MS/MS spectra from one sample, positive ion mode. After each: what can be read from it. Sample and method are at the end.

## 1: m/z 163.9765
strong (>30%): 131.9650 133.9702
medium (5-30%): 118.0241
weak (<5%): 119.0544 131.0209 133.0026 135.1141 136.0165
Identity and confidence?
Likely iron adduct ion: FeC3H8O4+. A better scan would help confirm this. tR 985 s.

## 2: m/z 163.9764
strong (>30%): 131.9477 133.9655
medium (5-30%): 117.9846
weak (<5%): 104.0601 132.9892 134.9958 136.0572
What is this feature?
Reads as inorganic or metal-containing ion. A better scan would help confirm this. tR 988 s.

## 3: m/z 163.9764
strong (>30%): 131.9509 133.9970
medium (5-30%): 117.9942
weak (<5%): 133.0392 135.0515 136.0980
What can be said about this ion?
Reads as inorganic or metal-containing ion. A better scan would help confirm this. tR 993 s.

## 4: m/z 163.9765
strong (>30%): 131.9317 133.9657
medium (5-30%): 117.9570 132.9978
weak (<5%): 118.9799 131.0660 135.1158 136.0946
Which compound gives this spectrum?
Reads as inorganic or metal-containing ion. A better scan would help confirm this. tR 990 s.

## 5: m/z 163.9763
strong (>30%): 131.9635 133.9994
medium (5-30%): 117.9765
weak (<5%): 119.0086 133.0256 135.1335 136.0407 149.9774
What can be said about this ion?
Likely iron adduct ion: FeC3H8O4+. A better scan would help confirm this. tR 989 s.

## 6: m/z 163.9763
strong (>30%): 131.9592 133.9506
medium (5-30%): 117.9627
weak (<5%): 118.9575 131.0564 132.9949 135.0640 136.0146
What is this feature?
Reads as inorganic or metal-containing ion. tR 994 s.

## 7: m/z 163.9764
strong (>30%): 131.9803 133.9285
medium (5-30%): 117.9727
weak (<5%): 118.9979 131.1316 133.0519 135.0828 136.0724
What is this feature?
Reads as inorganic or metal-containing ion. A better scan would help confirm this. tR 982 s.

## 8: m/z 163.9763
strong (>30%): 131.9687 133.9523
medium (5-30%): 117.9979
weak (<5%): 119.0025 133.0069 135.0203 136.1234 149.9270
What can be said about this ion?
Reads as inorganic or metal-containing ion. A better scan would help confirm this. tR 991 s.

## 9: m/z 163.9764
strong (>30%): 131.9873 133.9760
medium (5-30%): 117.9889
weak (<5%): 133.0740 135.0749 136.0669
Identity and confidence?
Likely nickel adduct ion: NiC7H6O+. A better scan would help confirm this. tR 981 s.

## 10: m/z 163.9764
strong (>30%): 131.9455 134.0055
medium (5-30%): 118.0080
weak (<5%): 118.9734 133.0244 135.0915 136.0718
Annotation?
Reads as inorganic or metal-containing ion. A better scan would help confirm this. tR 986 s.

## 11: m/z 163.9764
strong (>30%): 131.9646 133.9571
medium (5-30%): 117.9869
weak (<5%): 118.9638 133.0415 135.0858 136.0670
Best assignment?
Reads as inorganic or metal-containing ion. tR 983 s.

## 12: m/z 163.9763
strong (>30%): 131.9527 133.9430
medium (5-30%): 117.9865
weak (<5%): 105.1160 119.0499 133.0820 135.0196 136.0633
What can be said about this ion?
Reads as inorganic or metal-containing ion. A better scan would help confirm this. tR 980 s.

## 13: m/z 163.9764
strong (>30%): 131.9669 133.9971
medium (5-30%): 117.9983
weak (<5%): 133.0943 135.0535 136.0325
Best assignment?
Reads as inorganic or metal-containing ion. A better scan would help confirm this. tR 992 s.

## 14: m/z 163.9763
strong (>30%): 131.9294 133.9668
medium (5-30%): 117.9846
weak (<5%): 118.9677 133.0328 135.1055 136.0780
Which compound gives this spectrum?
Reads as inorganic or metal-containing ion. tR 979 s.

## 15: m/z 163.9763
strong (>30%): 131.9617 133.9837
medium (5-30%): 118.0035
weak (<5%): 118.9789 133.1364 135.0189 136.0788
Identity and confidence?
Reads as inorganic or metal-containing ion. A better scan would help confirm this. tR 984 s.

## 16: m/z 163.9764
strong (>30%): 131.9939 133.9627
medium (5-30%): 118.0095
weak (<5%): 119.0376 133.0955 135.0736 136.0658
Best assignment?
Reads as inorganic or metal-containing ion. A better scan would help confirm this. tR 987 s.

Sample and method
Species: Homo sapiens
Acquired on: LTQ Orbitrap Velos (Thermo Scientific)
Sample metadata: material: maternal plasma
Project: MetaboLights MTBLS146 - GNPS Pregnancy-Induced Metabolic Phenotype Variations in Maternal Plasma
Keywords: Homo sapiens
MassIVE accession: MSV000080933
